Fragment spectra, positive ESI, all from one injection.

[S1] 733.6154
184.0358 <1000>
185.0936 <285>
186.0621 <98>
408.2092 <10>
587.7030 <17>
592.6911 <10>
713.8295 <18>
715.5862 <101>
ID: Ion formula probably C41H84N2O6P+. What was isolated is the M+2 isotope of that ion. It comes off at 20.5 min.

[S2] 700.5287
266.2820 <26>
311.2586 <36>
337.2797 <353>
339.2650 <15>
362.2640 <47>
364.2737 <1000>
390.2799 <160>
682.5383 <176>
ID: Ion formula C39H75NO7P+; adduct and structure open. A better scan would help confirm this. It comes off at 20.6 min.

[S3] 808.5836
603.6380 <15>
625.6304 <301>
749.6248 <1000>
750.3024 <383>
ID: Ion formula C44H84NNaO8P+; adduct and structure open. A better scan would help confirm this. Some main peaks are unassigned, so the spectrum may be mixed. It comes off at 20.7 min.

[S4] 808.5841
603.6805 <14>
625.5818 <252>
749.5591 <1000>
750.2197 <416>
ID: Ion formula probably C44H84NNaO8P+. A better scan would help confirm this. Some main peaks are unassigned, so the spectrum may be mixed. It comes off at 20.9 min.

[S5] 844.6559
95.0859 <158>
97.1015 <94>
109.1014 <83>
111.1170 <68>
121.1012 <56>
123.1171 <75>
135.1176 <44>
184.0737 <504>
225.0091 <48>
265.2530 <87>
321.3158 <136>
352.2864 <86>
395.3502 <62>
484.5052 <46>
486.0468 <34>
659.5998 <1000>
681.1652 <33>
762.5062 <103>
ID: By mass alone: 123.1171 C9H15+, 121.1012 C9H13+, 111.1170 C8H15+, 109.1014 C8H13+, 97.1015 C7H13+, 95.0859 C7H11+. No formula scored well. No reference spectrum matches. It comes off at 20.9 min.

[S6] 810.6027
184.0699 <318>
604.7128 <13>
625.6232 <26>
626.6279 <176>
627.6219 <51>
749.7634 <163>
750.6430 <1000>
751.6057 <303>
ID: Ion formula C46H85NO8P+; adduct and structure open. Some main peaks are unassigned, so the spectrum may be mixed. It comes off at 20.9 min.

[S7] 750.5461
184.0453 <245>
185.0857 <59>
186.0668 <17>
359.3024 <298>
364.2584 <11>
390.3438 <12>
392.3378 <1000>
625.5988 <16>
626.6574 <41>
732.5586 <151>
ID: Ion formula probably C43H77NO7P+. A better scan would help confirm this. It comes off at 20.9 min.

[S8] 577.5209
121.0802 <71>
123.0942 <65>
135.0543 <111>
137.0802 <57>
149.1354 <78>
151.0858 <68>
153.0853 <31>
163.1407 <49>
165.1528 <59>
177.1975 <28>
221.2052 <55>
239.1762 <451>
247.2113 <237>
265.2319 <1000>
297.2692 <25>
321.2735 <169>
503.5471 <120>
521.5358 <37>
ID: Ion formula C37H69O4+; adduct and structure open. A better scan would help confirm this. Some main peaks are unassigned, so the spectrum may be mixed. It comes off at 20.9 min.

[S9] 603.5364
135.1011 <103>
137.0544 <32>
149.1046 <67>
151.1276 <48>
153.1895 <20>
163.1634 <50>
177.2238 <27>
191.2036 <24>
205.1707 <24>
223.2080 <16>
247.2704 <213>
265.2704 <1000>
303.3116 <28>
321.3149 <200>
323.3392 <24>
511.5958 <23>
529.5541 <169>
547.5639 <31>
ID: Ion formula probably C39H71O4+. Some main peaks are unassigned, so the spectrum may be mixed. It comes off at 21.1 min.

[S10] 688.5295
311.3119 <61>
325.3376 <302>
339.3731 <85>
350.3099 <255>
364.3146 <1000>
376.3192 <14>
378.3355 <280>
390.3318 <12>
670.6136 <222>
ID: Ion C38H75NO7P+, likely [M+H]+ of C38H74NO7P; structure open. A better scan would help confirm this. It comes off at 21.1 min.

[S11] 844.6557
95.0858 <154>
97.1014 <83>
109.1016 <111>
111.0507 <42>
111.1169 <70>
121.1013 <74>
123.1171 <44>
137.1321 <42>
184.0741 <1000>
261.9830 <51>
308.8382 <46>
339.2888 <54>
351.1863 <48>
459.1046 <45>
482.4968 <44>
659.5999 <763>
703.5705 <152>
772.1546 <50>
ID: By mass alone: 121.1013 C9H13+, 111.1169 C8H15+, 109.1016 C8H13+, 97.1014 C7H13+, 95.0858 C7H11+. No formula scored well. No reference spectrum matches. It comes off at 21.1 min.

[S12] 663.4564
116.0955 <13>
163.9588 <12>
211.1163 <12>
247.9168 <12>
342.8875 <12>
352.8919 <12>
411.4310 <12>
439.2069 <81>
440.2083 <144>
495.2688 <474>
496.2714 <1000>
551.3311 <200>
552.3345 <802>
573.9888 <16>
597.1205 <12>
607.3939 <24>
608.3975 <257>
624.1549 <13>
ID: Likely Tris(2,4-di-tert-butylphenyl)phosphate, CC(C)(C)c1ccc(OP(=O)(Oc2ccc(C(C)(C)C)cc2C(C)(C)C)Oc2ccc(C(C)(C)C)cc2C(C)(C)C)c(C(C)(C)C)c1 (C42H63O4P, [M+H]+). It comes off at 21.3 min.

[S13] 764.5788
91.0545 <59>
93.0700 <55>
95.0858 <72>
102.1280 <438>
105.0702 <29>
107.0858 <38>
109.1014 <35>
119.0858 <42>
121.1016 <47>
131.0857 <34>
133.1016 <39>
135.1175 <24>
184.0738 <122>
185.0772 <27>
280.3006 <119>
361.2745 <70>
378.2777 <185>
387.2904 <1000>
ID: By mass alone: 102.1280 C6H16N+, 95.0858 C7H11+, 93.0700 C7H9+, 91.0545 C7H7+. No formula scored well. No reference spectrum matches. It comes off at 21.3 min.

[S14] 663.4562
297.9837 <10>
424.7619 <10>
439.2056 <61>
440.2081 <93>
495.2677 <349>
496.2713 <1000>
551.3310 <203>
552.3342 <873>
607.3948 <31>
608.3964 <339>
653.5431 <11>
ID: Likely Tris(2,4-di-tert-butylphenyl)phosphate, CC(C)(C)c1ccc(OP(=O)(Oc2ccc(C(C)(C)C)cc2C(C)(C)C)Oc2ccc(C(C)(C)C)cc2C(C)(C)C)c(C(C)(C)C)c1 (C42H63O4P, [M+H]+). It comes off at 21.4 min.

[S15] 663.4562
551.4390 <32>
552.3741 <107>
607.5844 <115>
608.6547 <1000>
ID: Ion formula C42H64O4P+; adduct and structure open. A better scan would help confirm this. Some main peaks are unassigned, so the spectrum may be mixed. It comes off at 21.4 min.

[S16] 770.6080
184.0370 <579> <C4H11NO5P+>
504.4534 <33>
506.4276 <15>
629.5876 <1000> <C42H77O3+>
709.4390 <24>
710.5436 <111>
711.5447 <37>
ID: Ion formula probably C44H85NO7P+. It comes off at 21.5 min.

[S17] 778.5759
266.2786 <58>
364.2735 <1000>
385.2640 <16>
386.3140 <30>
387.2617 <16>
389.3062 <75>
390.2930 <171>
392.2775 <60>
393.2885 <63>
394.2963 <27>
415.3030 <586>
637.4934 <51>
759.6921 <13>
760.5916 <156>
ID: Ion formula probably C45H81NO7P+. A better scan would help confirm this. It comes off at 21.7 min.

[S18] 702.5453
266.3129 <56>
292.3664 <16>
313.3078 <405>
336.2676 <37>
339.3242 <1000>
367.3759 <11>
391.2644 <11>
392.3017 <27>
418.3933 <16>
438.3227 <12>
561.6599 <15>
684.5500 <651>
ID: Ion formula C39H77NO7P+; adduct and structure open. A better scan would help confirm this. It comes off at 21.8 min.

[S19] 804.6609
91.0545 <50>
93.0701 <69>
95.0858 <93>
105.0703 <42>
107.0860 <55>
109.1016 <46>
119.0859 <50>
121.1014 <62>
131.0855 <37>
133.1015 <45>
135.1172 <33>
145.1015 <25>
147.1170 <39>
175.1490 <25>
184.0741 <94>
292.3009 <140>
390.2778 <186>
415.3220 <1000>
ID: By mass alone: 121.1014 C9H13+, 107.0860 C8H11+, 95.0858 C7H11+, 93.0701 C7H9+. No formula scored well. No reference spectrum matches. It comes off at 21.8 min.

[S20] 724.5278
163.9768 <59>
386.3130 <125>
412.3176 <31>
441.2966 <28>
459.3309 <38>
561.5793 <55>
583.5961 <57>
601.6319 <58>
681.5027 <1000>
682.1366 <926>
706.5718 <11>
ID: Ion formula C39H76NNaO7P+; adduct and structure open. A better scan would help confirm this. It comes off at 21.8 min.

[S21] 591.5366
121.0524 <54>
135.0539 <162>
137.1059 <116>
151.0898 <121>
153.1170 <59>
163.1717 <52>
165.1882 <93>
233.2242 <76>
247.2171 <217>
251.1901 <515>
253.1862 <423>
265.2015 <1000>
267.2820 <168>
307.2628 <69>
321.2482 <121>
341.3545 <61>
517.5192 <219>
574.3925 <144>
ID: Ion formula probably C38H71O4+. A better scan would help confirm this. Some main peaks are unassigned, so the spectrum may be mixed. It comes off at 21.8 min.

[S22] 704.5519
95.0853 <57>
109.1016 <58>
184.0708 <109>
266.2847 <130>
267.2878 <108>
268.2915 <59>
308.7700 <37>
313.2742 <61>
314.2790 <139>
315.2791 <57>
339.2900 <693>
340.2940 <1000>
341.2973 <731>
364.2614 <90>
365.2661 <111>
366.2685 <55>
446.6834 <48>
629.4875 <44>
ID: By mass alone: 109.1016 C8H13+, 95.0853 C7H11+. No formula scored well. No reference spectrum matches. It comes off at 21.9 min.

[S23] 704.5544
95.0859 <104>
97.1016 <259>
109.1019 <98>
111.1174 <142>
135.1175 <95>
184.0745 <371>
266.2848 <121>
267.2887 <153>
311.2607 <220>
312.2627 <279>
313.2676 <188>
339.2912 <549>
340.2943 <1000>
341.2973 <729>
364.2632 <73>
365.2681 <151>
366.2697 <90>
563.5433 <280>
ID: By mass alone: 135.1175 C10H15+, 111.1174 C8H15+, 109.1019 C8H13+, 97.1016 C7H13+, 95.0859 C7H11+. No formula scored well. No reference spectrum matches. It comes off at 22.0 min.

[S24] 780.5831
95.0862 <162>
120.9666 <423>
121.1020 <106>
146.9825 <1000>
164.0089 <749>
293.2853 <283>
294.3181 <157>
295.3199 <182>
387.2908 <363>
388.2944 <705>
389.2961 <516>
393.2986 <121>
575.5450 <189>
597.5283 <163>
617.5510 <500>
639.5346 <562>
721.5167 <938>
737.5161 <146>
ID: By mass alone: 121.1020 C9H13+, 95.0862 C7H11+. No formula scored well. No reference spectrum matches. It comes off at 22.1 min.

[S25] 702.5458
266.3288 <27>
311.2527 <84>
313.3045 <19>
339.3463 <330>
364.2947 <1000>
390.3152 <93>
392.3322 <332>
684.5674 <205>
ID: Ion formula C39H77NO7P+; adduct and structure open. A better scan would help confirm this. It comes off at 22.1 min.

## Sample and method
Source: Homo sapiens
Mass spectrometer: LTQ Orbitrap Velos
Preparation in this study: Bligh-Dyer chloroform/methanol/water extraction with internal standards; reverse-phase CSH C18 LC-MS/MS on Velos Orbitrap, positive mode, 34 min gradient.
Run details: treatment: viral protein orf6 plasmid; time: 48 h; strain: HEK293T; material: cells
Title: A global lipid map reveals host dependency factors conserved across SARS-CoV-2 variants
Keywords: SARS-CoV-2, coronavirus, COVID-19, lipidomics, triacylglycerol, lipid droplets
